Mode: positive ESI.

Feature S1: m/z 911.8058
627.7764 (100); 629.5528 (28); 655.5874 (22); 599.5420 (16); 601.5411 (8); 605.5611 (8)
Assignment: The ion is C57H108NaO6+. This scan alone may not settle the call. Elutes at 29.2 min.

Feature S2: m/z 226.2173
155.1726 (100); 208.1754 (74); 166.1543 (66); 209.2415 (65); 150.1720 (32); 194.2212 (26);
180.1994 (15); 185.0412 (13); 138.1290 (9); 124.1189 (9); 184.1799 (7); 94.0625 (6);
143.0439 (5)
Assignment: Tentative composition C14H28NO+. This scan alone may not settle the call. Much of the strong signal is not assigned to this ion. Elutes at 29.2 min.

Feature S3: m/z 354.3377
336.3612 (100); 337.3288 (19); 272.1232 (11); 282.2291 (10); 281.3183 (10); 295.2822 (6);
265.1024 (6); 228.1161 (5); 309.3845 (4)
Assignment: The ion is C22H44NO2+. This scan alone may not settle the call. Much of the strong signal is not assigned to this ion. Elutes at 29.3 min.

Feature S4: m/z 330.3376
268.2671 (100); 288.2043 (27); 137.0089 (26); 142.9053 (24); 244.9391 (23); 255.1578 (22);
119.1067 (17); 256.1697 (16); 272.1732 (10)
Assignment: Tentative composition C20H44NO2+. Much of the strong signal is not assigned to this ion. Elutes at 29.3 min.

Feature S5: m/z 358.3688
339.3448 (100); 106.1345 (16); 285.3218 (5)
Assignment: Tentative composition C22H48NO2+. Elutes at 29.3 min.

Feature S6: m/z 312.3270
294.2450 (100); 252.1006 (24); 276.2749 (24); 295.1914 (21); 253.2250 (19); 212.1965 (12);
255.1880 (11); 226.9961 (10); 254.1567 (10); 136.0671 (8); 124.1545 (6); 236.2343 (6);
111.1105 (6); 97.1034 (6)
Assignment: The ion is C20H42NO+. This scan alone may not settle the call. Much of the strong signal is not assigned to this ion. Elutes at 29.4 min.

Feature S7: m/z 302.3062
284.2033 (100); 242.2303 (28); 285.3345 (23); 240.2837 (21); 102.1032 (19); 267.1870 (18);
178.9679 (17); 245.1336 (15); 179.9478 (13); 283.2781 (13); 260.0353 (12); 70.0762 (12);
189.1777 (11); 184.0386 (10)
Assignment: Tentative composition C18H40NO2+. Much of the strong signal is not assigned to this ion. Elutes at 29.4 min.

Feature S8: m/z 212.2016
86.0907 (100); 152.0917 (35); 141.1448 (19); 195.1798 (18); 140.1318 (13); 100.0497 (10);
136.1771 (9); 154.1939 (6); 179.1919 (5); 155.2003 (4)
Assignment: The ion is C13H26NO+. This scan alone may not settle the call. Much of the strong signal is not assigned to this ion. Elutes at 29.4 min.

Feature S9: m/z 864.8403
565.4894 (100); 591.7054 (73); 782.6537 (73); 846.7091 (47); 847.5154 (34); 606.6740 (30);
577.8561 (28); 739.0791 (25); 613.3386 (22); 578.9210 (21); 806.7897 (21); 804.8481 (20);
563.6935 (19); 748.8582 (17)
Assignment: Tentative composition C55H110NO5+. This scan alone may not settle the call. Elutes at 29.5 min.

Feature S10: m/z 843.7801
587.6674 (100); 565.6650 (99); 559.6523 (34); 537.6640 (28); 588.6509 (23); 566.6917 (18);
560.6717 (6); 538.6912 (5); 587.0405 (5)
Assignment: Tentative composition C53H104NaO5+. This ion alone may not settle the call. Elutes at 29.5 min.

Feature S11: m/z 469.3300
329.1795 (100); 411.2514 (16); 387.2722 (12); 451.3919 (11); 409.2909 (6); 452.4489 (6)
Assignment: Tentative composition C28H46NaO4+. This scan alone may not settle the call. Much of the strong signal is not assigned to this ion. Elutes at 29.6 min.

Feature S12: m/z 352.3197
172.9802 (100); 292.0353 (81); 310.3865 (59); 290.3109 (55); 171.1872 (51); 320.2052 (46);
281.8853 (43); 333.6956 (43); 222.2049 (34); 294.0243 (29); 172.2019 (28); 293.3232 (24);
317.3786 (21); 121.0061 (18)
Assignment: Tentative composition C20H43NNaO2+. This ion alone may not settle the call. Much of the strong signal is not assigned to this ion. Elutes at 29.6 min.

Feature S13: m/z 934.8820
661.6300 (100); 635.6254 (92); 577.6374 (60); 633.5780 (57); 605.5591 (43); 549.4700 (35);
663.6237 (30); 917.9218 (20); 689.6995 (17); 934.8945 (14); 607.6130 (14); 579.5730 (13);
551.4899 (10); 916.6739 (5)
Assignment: Tentative composition C59H116NO6+. Elutes at 29.6 min.

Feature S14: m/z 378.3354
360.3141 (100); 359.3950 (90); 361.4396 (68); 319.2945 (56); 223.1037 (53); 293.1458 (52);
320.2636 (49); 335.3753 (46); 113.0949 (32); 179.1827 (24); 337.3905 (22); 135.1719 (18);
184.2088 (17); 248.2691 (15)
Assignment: The ion is C22H45NNaO2+. This ion alone may not settle the call. Much of the strong signal is not assigned to this ion. Elutes at 29.7 min.

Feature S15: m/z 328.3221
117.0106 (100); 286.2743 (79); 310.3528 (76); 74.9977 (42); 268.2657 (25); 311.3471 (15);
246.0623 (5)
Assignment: Tentative composition C20H42NO2+. Much of the strong signal is not assigned to this ion. Elutes at 29.8 min.

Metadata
Sample origin: Homo sapiens
Acquired on: LTQ Orbitrap Velos
Study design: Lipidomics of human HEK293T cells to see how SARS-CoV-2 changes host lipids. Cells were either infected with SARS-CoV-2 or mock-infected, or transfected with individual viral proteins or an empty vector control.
Material: cells
Time: 48 h
Treatment: viral protein NSP9 plasmid
Strain: HEK293T
Title: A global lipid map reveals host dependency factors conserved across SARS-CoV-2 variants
